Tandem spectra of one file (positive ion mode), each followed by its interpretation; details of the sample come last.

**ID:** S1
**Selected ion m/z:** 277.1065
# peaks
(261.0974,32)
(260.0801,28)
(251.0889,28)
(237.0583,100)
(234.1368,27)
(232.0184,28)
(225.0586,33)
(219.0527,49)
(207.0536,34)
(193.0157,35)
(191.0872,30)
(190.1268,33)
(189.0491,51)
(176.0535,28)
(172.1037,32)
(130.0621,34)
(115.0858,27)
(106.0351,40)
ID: Neutral losses: NH3 to 260.0801. Fragments with one fitting formula: 115.0858 C5H11N2O+. It comes off at 0.9 min.

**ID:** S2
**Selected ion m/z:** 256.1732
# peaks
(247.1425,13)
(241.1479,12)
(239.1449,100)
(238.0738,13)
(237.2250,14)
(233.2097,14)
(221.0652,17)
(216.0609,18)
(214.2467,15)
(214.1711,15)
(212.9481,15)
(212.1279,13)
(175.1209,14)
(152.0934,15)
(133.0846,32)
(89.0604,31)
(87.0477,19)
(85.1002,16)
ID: Fragments with one fitting formula: 85.1002 C6H13+. It comes off at 1.0 min.

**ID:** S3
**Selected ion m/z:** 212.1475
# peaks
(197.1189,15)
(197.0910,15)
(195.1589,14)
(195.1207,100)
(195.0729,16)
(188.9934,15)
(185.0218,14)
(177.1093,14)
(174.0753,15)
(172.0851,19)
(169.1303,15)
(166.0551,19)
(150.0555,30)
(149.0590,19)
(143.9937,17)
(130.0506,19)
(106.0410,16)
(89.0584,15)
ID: Tentative composition C8H22NO5+. This scan alone may not settle the call. Some main peaks are unassigned, so the spectrum may be mixed. It comes off at 1.0 min.

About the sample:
Organism: Homo sapiens
Acquired on: maXis
Sample metadata: extract: ethanol-water (1:1); material: skin swab, thumb; method: C18 reverse phase, ESI positive, maXis Impact HD; clinical group: healthy
Project: Forensic study, swabs of hands and objects, 80 volunteers.
MassIVE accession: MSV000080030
